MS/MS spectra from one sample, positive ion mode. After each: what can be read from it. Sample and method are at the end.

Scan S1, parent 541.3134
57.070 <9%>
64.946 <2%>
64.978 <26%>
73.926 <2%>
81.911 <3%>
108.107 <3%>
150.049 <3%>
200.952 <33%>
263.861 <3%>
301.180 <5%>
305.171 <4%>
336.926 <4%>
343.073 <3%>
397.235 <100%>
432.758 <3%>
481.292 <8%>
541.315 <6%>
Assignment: Best ion formula, uncertain: C30H46NaO7+. (p = 0.65). Retention time: 492 s.

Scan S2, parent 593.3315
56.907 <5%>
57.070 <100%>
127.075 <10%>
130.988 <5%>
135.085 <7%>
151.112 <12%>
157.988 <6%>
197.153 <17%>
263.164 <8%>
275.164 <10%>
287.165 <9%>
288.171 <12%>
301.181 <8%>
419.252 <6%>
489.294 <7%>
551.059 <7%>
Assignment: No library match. No formula scored well. Low-mass fragments fit 151.112 C10H15O+, 127.075 C7H11O2+, 57.070 C4H9+. Retention time: 454 s.

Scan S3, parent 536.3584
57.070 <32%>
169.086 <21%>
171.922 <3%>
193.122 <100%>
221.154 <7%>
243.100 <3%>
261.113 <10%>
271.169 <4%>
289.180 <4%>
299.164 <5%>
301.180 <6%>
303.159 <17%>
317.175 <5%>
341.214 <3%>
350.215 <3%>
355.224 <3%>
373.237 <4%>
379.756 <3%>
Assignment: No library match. Candidate ion formulas, none certain: C30H50NO7+, score 0.85. Low-mass fragments fit 169.086 C9H13O3+, 57.070 C4H9+. Retention time: 472 s.

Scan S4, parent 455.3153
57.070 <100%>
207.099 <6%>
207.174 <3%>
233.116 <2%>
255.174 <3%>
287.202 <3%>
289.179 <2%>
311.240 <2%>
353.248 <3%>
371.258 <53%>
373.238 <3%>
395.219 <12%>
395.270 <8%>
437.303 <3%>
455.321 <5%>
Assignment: Best ion formula, uncertain: C29H43O4+. (p = 0.87). Retention time: 470 s.

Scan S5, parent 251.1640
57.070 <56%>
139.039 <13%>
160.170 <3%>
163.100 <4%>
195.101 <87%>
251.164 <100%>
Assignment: Likely 3,5-Di-Tert-Butyl-4-Hydroxybenzoic Acid, CC(C)(C)c1cc(C(=O)O)cc(C(C)(C)C)c1O (C15H22O3, [M+H]+). Class: Benzene and substituted derivatives. (p = 0.71). Retention time: 512 s.
Possible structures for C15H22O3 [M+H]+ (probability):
- 3,5-Di-Tert-Butyl-4-Hydroxybenzoic Acid, CC(C)(C)c1cc(C(=O)O)cc(C(C)(C)C)c1O, p=0.71
- none of these, p=0.29

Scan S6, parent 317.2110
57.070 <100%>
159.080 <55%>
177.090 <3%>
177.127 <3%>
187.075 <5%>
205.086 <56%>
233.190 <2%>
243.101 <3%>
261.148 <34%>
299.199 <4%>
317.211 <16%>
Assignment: Ion C20H29O3+, likely [M+H]+ of C20H28O3; structure open. (p = 0.85). Retention time: 458 s.

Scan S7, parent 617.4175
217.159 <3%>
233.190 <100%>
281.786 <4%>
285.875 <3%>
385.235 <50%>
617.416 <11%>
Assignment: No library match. Candidate ion formulas, none certain: C33H62O8P+, score 0.44. Retention time: 547 s.

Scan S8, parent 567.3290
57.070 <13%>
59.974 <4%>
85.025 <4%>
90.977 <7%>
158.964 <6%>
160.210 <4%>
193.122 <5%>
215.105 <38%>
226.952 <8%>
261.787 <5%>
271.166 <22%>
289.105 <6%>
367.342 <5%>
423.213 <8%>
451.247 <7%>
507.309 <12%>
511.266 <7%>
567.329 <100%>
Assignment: Best ion formula, uncertain: C32H48NaO7+. (p = 0.68). Retention time: 519 s.

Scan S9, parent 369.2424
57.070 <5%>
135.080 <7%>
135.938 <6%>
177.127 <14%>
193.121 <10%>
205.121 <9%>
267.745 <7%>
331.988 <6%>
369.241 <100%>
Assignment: Best ion formula, uncertain: C24H33O3+. Retention time: 521 s.

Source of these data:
Source given for the study: environmental samples
Acquired on: Q Exactive
Sample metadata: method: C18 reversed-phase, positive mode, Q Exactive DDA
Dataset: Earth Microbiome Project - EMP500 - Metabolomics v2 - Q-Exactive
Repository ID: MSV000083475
